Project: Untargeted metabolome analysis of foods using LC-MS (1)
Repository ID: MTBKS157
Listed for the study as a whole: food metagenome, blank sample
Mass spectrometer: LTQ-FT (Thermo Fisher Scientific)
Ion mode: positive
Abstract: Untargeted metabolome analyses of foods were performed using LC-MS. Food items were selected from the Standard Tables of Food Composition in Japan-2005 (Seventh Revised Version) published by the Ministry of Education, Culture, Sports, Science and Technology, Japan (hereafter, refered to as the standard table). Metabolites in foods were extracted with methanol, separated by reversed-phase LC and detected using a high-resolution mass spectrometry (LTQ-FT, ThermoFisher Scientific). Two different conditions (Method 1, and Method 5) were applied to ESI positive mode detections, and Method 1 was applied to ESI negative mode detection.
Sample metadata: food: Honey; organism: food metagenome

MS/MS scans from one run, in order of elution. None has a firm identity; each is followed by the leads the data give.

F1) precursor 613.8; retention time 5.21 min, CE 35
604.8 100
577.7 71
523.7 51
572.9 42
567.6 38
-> Likely inorganic or metal-containing ion. Estimated probability 0.65. The spectrum may be mixed.

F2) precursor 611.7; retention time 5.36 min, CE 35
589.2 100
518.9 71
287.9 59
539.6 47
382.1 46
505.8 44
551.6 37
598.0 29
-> Likely inorganic or metal-containing ion. Estimated probability 0.65.

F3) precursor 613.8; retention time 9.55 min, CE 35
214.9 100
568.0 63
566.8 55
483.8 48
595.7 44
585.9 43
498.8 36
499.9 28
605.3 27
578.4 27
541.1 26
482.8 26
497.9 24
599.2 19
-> Likely inorganic or metal-containing ion. Estimated probability 0.65. The spectrum may be mixed.

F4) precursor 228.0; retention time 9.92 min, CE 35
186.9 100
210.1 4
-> Likely inorganic or metal-containing ion. Estimated probability 0.65. The spectrum may be mixed.

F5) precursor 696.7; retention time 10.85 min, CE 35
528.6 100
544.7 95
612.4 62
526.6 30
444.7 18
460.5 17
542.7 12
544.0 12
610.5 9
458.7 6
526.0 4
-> Likely inorganic or metal-containing ion. Estimated probability 0.65.

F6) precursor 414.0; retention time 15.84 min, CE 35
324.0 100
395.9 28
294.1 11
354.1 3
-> Likely inorganic or metal-containing ion. Estimated probability 0.65. The spectrum may be mixed.

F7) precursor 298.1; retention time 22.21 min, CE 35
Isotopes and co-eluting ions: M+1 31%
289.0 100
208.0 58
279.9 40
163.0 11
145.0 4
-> Likely inorganic or metal-containing ion. Estimated probability 0.65.

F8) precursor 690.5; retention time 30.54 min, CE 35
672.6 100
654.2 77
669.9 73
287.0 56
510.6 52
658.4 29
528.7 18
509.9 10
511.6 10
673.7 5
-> Likely inorganic or metal-containing ion. Estimated probability 0.65.

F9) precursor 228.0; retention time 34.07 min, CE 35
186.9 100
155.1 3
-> Likely inorganic or metal-containing ion. Estimated probability 0.65. The spectrum may be mixed.

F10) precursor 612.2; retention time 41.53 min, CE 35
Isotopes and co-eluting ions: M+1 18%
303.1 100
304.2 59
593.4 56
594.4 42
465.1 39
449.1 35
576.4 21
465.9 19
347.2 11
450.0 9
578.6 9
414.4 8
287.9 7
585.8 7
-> Tentative composition C27H31O16+. The selected precursor is its M+1 isotope peak.

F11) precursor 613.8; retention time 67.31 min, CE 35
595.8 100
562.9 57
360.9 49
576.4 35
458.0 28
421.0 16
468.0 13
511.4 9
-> Likely inorganic or metal-containing ion. Estimated probability 0.65.

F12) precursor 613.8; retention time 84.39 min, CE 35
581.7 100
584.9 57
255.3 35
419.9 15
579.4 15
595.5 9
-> Likely inorganic or metal-containing ion. Estimated probability 0.65. The spectrum may be mixed.

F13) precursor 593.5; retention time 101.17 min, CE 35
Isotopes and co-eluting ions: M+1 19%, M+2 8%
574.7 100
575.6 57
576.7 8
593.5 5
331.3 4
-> Likely inorganic or metal-containing ion. Estimated probability 0.65.

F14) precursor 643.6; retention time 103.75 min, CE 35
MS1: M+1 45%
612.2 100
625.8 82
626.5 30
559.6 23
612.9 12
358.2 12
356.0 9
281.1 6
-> Likely inorganic or metal-containing ion. Estimated probability 0.65.

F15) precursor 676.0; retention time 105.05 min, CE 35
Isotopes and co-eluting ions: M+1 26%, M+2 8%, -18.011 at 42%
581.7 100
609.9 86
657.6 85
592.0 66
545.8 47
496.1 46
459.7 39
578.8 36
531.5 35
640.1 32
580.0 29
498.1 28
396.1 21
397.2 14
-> Likely inorganic or metal-containing ion. Estimated probability 0.65.

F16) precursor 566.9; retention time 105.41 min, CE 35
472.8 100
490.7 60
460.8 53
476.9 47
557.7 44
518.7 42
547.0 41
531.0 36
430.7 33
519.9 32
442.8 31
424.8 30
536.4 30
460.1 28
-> Likely inorganic or metal-containing ion. Estimated probability 0.65.

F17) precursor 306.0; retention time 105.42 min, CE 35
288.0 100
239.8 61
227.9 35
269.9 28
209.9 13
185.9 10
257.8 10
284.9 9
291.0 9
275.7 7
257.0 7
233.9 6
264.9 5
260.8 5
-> Likely inorganic or metal-containing ion. Estimated probability 0.65.

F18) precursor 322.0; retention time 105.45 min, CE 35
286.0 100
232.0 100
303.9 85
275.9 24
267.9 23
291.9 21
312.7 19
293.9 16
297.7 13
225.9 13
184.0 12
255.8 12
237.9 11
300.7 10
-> Likely inorganic or metal-containing ion. Estimated probability 0.65.

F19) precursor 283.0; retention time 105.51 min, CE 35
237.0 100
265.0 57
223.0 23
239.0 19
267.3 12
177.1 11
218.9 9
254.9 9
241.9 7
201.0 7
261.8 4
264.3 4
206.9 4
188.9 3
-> Likely inorganic or metal-containing ion. Estimated probability 0.65.

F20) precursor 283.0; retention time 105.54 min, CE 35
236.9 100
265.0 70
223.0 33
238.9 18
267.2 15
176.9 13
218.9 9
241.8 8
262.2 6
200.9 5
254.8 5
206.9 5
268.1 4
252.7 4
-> Likely inorganic or metal-containing ion. Estimated probability 0.65.

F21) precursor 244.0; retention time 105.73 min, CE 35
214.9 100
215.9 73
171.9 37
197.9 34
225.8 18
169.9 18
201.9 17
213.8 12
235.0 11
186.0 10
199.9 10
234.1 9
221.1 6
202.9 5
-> Likely inorganic or metal-containing ion. Estimated probability 0.65.

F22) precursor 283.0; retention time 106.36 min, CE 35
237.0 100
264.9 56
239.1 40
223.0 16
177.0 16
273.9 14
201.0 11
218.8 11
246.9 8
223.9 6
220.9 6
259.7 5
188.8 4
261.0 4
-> Likely inorganic or metal-containing ion. Estimated probability 0.65.

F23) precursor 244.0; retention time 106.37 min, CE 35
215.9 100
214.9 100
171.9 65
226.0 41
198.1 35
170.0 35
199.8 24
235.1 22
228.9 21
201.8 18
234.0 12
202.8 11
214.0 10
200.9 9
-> Likely inorganic or metal-containing ion. Estimated probability 0.65.

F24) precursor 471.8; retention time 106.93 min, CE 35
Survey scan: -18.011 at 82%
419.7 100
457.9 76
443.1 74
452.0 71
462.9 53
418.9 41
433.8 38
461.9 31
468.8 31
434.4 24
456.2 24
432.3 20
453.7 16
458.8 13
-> Likely inorganic or metal-containing ion. Estimated probability 0.65.
